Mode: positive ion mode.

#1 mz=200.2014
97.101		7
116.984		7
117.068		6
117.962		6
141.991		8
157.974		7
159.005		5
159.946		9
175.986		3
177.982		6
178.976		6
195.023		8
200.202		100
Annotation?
Tentative composition C12H26NO+. This scan alone may not settle the call. tR 9.4 min.

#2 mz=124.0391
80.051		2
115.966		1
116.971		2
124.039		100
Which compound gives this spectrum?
Ion formula C6H6NO2+; adduct and structure open. tR 9.4 min.

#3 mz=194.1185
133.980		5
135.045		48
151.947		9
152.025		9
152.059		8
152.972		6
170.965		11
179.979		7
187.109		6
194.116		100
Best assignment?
Tentative composition C11H16NO2+. This scan alone may not settle the call. tR 9.7 min.

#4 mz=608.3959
124.999		8 [C2H6O4P+]
166.063		4 [C5H13NO3P+]
184.073		100 [C5H15NO4P+]
185.075		14
425.324		24 [C25H45O5+]
608.395		76 [precursor]
What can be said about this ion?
Tentatively the lipid PC 22:1;O (C30H58NO9P, [M+H]+). tR 9.6 min.

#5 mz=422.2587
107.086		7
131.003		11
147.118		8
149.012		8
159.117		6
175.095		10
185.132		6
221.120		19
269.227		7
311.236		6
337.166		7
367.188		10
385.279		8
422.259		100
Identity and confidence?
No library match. No confident formula. tR 9.8 min.

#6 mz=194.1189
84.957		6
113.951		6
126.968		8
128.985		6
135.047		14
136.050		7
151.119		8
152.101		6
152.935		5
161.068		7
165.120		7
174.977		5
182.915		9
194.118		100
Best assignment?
Tentative composition C11H16NO2+. This scan alone may not settle the call. tR 9.6 min.

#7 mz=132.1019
86.097		100 [C5H12N+]
87.100		6
88.005		5
100.943		5
109.000		5
112.993		11
114.952		5
132.103		79 [precursor]
Which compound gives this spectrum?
Tentatively Leucine, CC(C)CC(N)C(=O)O or a related isomer (C6H13NO2, [M+H]+). Class: Carboxylic acids and derivatives. This scan alone may not settle the call. tR 9.8 min.
Structure candidates for C6H13NO2 [M+H]+, most likely first: Leucine, CC(C)CC(N)C(=O)O 67%; Isoleucine, CCC(C)C(N)C(=O)O 4%; not listed 29%

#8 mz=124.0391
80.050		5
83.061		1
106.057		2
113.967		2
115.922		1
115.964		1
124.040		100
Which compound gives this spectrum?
Tentatively nicotinic acid, O=C(O)c1cccnc1 (C6H5NO2, [M+H]+). tR 9.7 min.

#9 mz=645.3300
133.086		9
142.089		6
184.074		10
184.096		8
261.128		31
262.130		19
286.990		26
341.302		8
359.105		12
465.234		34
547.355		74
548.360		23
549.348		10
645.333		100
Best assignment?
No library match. No confident formula. Neutral losses: H3PO4 to 547.355. tR 9.4 min.

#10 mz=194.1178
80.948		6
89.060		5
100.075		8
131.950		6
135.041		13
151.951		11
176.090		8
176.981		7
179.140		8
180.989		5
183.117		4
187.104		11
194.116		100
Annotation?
Tentative composition C11H16NO2+. This scan alone may not settle the call. tR 9.5 min.

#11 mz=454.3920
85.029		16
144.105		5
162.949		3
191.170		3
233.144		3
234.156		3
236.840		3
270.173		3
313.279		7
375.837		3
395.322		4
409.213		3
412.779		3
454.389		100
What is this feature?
Tentative composition C27H52NO4+. This scan alone may not settle the call. tR 9.7 min.

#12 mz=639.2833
136.931		8
184.076		6
192.957		7 [C2H2NaO9+]
210.967		4
219.019		5
228.982		6 [C4H5O11+]
286.988		4 [C6H7O13+]
421.205		4
459.219		11 [C20H36NaO10+]
460.216		4
477.232		24
495.239		6
636.457		4
639.282		100 [precursor]
What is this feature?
Tentative composition C26H48NaO16+. tR 9.4 min.

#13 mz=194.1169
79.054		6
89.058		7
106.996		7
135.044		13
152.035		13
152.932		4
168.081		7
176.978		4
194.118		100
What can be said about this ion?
Tentative composition C11H16NO2+. tR 9.6 min.

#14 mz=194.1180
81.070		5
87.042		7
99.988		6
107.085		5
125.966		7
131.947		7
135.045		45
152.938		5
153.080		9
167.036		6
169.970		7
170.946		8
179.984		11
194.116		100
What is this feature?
Tentative composition C11H16NO2+. This scan alone may not settle the call. tR 9.5 min.

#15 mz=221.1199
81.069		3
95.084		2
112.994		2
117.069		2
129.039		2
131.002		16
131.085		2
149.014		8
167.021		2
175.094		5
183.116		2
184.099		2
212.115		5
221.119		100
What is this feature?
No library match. No confident formula. tR 9.8 min.

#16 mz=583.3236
85.102		7 [C6H13+]
98.984		9 [H4O4P+]
123.118		6
155.009		95 [C3H8O5P+]
184.071		11
267.268		14 [C18H35O+]
317.062		17
341.305		100 [C21H41O3+]
342.308		25
421.276		20 [C21H41O8+]
422.281		6
565.314		23 [C27H50O10P+]
566.312		10
583.323		60
What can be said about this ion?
Likely the lipid LPI 18:0 (C27H53O12P, [M+H-H2O]+). tR 9.4 min.

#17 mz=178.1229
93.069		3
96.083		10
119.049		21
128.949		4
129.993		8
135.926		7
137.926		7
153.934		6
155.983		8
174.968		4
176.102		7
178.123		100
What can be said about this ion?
Tentative composition C11H16NO+. tR 9.6 min.

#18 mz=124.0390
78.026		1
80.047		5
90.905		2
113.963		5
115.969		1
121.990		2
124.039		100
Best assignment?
Tentative composition C6H6NO2+. tR 9.5 min.

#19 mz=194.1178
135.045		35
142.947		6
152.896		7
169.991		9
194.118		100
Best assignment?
Tentative composition C11H16NO2+. tR 9.4 min.

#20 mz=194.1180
133.088		10
134.068		8
135.044		22 [C8H7O2+]
142.950		8
153.991		11
194.117		100 [precursor]
What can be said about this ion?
C11H16NO2+; most likely C11H15NO2 as [M+H]+. No structure assigned. tR 9.7 min.
Structure candidates for C11H15NO2 [M+H]+, most likely first: 1,3-Benzodioxolylbutanamine, CCC(N)Cc1ccc2c(c1)OCO2 14%; N-(1,3-benzodioxol-5-ylmethyl)propan-2-amine, CC(C)NCc1ccc2c(c1)OCO2 4%; 4-(hydroxymethyl)-N-propylbenzamide, CCCNC(=O)c1ccc(CO)cc1 3%; not listed 79%

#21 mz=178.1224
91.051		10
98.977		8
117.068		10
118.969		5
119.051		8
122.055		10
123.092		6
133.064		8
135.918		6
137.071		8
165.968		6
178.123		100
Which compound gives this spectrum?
Ion formula C11H16NO+; adduct and structure open. tR 9.6 min.

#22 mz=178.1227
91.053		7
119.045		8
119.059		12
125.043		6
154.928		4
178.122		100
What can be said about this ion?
Ion formula C11H16NO+; adduct and structure open. tR 9.5 min.

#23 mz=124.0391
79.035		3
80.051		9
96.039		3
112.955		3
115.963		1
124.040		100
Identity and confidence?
Ion formula C6H6NO2+; adduct and structure open. tR 9.6 min.

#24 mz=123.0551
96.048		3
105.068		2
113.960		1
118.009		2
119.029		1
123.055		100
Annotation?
C6H7N2O+; most likely C6H6N2O as [M+H]+. No structure assigned. tR 9.7 min.

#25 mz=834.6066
184.074		100 [C12H10NO+]
185.078		5
575.496		9
576.497		4
651.535		9
834.600		33 [precursor]
What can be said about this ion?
C48H85NO8P+; most likely C48H84NO8P as [M+H]+. No structure assigned. Class: Glycerophospholipids. This scan alone may not settle the call. tR 9.6 min.

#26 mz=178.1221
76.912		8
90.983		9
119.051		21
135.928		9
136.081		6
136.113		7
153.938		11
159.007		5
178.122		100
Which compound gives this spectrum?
Tentative composition C11H16NO+. tR 9.5 min.

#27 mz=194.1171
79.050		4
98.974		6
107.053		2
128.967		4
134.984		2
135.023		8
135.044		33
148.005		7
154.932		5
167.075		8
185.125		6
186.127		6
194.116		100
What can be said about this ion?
Tentative composition C11H16NO2+. tR 9.4 min.

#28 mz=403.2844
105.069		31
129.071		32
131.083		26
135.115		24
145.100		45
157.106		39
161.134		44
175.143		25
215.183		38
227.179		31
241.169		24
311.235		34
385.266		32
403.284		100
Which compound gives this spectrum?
Tentative composition C25H39O4+. Much of the strong signal is not assigned to this ion. tR 9.8 min.

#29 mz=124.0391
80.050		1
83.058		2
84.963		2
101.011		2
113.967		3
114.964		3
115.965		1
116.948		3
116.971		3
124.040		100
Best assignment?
Tentative composition C6H6NO2+. tR 9.7 min.

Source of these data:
Source: Mus musculus
Instrument: maXis
Health: autism spectrum disorder model
Study: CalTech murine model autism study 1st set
